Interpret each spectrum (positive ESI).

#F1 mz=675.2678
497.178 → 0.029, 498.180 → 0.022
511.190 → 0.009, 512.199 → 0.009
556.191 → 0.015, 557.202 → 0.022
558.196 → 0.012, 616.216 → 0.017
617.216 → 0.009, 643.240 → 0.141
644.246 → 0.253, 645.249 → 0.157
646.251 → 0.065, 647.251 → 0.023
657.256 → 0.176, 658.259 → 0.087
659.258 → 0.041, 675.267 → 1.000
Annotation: Neutral losses: H2O to 657.256, CH4O to 643.240. It comes off at 2.9 min.

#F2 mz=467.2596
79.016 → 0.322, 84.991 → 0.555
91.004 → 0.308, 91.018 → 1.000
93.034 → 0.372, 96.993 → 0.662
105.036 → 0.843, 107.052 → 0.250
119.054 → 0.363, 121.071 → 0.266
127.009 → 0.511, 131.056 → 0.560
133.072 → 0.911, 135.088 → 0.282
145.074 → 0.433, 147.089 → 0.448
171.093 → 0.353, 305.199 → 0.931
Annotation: Unknown. It comes off at 3.1 min.

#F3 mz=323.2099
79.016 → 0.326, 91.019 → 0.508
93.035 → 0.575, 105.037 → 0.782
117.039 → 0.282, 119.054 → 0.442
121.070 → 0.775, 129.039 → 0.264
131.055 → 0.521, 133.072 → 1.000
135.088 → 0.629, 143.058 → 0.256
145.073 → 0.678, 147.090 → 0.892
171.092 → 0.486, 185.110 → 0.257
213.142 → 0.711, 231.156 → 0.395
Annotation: Low-mass fragments fit 171.092 C11H11N2+. It comes off at 3.1 min.

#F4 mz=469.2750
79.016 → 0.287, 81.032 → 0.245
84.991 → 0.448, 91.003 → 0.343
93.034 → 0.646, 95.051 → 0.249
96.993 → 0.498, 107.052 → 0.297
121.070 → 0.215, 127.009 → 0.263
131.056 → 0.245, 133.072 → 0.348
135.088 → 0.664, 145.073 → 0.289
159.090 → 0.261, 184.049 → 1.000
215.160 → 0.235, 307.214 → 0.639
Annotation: Low-mass fragments fit 93.034 C6H5O+. It comes off at 3.2 min.

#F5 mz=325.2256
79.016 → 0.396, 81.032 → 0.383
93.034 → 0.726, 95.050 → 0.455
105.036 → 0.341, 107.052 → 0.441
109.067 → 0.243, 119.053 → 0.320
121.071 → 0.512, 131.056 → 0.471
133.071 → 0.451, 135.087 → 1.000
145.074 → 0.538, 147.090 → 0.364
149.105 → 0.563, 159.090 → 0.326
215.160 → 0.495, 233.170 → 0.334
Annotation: Low-mass fragments fit 95.050 C6H7O+. It comes off at 3.2 min.

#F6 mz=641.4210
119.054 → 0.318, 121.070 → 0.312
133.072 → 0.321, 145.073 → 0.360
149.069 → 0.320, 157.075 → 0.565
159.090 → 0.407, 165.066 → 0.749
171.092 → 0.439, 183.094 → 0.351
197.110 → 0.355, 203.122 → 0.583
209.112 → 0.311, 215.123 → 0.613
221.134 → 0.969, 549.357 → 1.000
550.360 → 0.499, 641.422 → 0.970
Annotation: Low-mass fragments fit 171.092 C11H11N2+. It comes off at 3.3 min.

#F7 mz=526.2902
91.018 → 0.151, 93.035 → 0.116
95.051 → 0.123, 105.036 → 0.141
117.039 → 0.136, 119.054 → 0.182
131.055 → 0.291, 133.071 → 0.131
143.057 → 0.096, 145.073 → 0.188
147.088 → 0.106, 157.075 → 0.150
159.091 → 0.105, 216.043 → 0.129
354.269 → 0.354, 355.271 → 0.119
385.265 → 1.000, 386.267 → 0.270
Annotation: Unknown. It comes off at 3.3 min.

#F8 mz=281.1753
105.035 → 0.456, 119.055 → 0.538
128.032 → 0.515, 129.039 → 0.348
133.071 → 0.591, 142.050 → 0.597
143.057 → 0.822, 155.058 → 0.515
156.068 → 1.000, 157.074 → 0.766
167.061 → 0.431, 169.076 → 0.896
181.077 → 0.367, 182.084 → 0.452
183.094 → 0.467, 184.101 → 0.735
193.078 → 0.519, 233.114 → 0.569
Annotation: Low-mass fragments fit 169.076 C11H9N2+. It comes off at 3.4 min.

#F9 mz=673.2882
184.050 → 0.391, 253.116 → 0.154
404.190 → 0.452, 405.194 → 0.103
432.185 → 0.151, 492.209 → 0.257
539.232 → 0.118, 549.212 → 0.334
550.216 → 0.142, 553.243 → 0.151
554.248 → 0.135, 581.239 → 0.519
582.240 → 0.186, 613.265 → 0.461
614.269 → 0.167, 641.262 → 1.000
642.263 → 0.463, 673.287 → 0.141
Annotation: Ion C36H41N4O9+, likely [M+H]+ of C36H40N4O9; structure open. It comes off at 3.6 min.
Peak assignments: 184.050: C10H6N3O+; 404.190: C16H28N4O8+•; 432.185: C17H28N4O9+•; 492.209: C24H32N2O9+•; 539.232: C33H33NO6+•; 549.212: C31H33O9+ (C5H8N4 lost); 581.239: C33H33N4O6+ (C3H8O3 lost); 613.265: C34H37N4O7+ (C2H4O2 lost); 641.262: C35H37N4O8+ (CH4O lost); 673.287: precursor

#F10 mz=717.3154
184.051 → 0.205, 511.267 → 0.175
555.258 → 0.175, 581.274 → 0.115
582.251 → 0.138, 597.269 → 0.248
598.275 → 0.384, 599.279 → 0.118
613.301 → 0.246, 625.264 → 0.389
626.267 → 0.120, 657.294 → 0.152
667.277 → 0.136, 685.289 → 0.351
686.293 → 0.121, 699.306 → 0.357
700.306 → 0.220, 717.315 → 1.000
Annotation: Neutral losses: CH4O to 685.289, C2H4O2 to 657.294. It comes off at 3.8 min.

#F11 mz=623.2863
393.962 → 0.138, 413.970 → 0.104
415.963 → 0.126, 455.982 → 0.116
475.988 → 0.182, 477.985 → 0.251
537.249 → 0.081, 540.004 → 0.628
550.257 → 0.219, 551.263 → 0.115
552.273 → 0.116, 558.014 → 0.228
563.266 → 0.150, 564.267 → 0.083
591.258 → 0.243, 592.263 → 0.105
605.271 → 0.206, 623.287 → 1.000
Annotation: Neutral losses: CH4O to 591.258, C2H4O2 to 563.266. It comes off at 3.9 min.

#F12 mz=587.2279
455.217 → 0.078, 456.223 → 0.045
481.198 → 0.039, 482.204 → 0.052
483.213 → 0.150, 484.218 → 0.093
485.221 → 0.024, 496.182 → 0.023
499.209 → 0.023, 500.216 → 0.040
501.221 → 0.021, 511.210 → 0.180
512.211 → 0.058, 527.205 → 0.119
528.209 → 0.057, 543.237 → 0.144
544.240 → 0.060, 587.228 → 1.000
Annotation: Tentative formulas, best first: C26H39N2O11S+ 0.47. Neutral losses: CO2 to 543.237, C2H4O2 to 527.205. It comes off at 4.0 min.

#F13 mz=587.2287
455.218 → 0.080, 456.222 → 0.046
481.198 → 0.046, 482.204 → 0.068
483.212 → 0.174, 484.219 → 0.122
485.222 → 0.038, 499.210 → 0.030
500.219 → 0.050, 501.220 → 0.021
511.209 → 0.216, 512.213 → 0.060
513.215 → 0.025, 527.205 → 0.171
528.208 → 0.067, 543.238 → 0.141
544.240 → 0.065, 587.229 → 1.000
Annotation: Tentative formulas, best first: C26H39N2O11S+ 0.17. Neutral losses: CO2 to 543.238, C2H4O2 to 527.205. It comes off at 4.0 min.

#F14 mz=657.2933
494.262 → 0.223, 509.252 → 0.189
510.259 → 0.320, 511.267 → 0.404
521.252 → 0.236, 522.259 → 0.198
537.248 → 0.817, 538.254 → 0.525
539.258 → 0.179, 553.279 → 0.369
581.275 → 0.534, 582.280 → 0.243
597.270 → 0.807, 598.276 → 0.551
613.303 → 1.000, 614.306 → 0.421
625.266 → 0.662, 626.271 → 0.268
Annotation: Ion formula probably C36H41N4O8+. Another ion of the same compound would help confirm this. It comes off at 4.0 min.
Peak assignments: 510.259: C28H36N3O6+ (C8H5NO2 lost); 511.267: C28H37N3O6+•; 522.259: C29H36N3O6+ (C7H5NO2 lost); 538.254: C29H36N3O7+ (C7H5NO lost); 581.275: C34H37N4O5+ (C2H4O3 lost); 597.270: C34H37N4O6+ (C2H4O2 lost); 613.303: C35H41N4O6+ (CO2 lost); 625.266: C35H37N4O7+ (CH4O lost)

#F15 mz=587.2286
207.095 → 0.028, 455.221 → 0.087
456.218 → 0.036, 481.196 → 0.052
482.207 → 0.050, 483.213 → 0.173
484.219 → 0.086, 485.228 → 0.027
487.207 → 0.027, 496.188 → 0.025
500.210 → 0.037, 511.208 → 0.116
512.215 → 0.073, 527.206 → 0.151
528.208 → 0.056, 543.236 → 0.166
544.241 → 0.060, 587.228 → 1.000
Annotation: Tentative formulas, best first: C26H39N2O11S+ 0.16. Neutral losses: C2H4O2 to 527.206. It comes off at 4.1 min.

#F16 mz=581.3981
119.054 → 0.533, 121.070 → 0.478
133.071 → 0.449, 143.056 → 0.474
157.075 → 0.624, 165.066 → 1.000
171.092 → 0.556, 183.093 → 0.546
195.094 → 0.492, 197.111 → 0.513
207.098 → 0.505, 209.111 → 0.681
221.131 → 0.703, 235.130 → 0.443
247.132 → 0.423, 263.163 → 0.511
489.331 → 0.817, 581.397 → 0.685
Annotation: Low-mass fragments fit 171.092 C11H11N2+. It comes off at 4.1 min.

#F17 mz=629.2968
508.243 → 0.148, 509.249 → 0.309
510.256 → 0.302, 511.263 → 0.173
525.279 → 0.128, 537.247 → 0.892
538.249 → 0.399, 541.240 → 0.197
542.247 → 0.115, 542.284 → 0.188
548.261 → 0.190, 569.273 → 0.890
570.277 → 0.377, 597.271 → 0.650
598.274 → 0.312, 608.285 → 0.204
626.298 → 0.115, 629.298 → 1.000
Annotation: Neutral losses: CH4O to 597.271, C2H4O2 to 569.273. It comes off at 4.1 min.

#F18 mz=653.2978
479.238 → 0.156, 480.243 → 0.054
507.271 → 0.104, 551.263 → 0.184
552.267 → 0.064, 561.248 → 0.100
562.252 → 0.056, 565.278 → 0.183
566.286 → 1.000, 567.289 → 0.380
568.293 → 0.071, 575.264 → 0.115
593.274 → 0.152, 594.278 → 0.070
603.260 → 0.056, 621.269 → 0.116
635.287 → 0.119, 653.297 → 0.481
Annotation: Ion C37H41N4O7+, likely [M+H]+ of C37H40N4O7; structure open. It comes off at 4.2 min.

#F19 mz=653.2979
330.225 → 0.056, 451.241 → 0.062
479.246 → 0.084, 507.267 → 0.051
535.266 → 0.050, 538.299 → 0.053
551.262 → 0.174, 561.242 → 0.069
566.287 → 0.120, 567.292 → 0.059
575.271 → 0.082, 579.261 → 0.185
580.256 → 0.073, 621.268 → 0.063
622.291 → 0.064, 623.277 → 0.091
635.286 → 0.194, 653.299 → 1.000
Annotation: Ion C37H41N4O7+, likely [M+H]+ of C37H40N4O7; structure open. It comes off at 4.3 min.

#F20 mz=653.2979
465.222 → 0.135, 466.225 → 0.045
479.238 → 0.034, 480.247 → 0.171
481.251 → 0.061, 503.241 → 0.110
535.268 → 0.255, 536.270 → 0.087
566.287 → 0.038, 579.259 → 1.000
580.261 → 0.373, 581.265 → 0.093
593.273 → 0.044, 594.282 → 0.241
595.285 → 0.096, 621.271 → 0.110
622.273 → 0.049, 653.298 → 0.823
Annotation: Ion C37H41N4O7+, likely [M+H]+ of C37H40N4O7; structure open. It comes off at 4.3 min.
Peak assignments: 465.222: C35H29O+ (C2H12N4O6 lost); 503.241: C29H33N3O5+•; 579.259: C34H35N4O5+ (C3H6O2 lost); 594.282: C35H38N4O5+•; 621.271: C36H37N4O6+ (CH4O lost); 653.298: precursor
Possible structures for C37H40N4O7 [M+H]+ (probability): 13% C=Cc1c2[nH]c(c1C)C=C1N=C(C(=C(O)C(=O)OC)C3=NC(=CC4=NC(=C2)C(C)=C4CC)C(C)=C3C(=O)OC)C(CCC(=O)OC)C1C; 87% none of these

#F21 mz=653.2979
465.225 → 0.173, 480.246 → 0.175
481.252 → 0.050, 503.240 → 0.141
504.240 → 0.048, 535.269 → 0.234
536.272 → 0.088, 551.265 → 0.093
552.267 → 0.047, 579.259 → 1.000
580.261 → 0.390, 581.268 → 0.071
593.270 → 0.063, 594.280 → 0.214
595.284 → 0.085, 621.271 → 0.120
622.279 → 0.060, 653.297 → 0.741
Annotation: Ion C37H41N4O7+, likely [M+H]+ of C37H40N4O7; structure open. It comes off at 4.3 min.
Peak assignments: 465.225: C26H31N3O5+•; 551.265: C33H35N4O4+ (C4H6O3 lost); 579.259: C34H35N4O5+ (C3H6O2 lost); 621.271: C36H37N4O6+ (CH4O lost); 653.297: precursor
Possible structures for C37H40N4O7 [M+H]+ (probability): 13% C=Cc1c2[nH]c(c1C)C=C1N=C(C(=C(O)C(=O)OC)C3=NC(=CC4=NC(=C2)C(C)=C4CC)C(C)=C3C(=O)OC)C(CCC(=O)OC)C1C; 87% none of these

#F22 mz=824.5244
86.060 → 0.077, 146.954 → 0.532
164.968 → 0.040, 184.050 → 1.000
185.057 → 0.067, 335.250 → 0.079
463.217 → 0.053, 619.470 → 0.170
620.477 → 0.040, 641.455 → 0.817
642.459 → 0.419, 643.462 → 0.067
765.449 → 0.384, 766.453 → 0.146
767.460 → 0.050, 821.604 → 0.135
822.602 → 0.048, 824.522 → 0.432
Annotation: Neutral losses: C3H9N to 765.449. Low-mass fragments fit 86.060 C4H8NO+. It comes off at 4.5 min.

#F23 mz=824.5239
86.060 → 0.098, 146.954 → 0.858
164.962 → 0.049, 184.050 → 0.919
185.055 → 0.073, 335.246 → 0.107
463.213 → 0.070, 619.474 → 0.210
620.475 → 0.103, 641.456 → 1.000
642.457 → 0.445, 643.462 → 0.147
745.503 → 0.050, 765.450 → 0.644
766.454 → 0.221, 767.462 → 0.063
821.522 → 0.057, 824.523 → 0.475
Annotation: Neutral losses: C3H9N to 765.450. Low-mass fragments fit 86.060 C4H8NO+. It comes off at 4.6 min.

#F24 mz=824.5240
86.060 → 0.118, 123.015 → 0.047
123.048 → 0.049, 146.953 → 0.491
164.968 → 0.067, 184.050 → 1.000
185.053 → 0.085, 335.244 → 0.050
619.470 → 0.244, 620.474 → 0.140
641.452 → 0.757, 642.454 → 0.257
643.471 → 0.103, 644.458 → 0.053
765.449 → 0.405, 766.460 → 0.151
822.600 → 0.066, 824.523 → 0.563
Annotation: Neutral losses: C3H9N to 765.449. Low-mass fragments fit 86.060 C4H8NO+. It comes off at 4.6 min.

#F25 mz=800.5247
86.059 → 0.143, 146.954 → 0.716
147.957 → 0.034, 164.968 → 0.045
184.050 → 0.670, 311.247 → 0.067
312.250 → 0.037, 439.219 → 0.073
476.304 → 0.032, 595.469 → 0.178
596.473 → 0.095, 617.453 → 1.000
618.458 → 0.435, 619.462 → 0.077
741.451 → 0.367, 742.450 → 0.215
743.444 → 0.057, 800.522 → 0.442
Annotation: Ion formula probably C44H76NNaO8P+. It comes off at 4.9 min.
Peak assignments: 86.059: C4H8NO+; 800.522: precursor

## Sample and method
Species: Pseudo-nitzschia multistriata
Instrument: impact HD
Sample: material: cells (endometabolome)
Data set: Pseudo-nitzschia multistriata
Keywords: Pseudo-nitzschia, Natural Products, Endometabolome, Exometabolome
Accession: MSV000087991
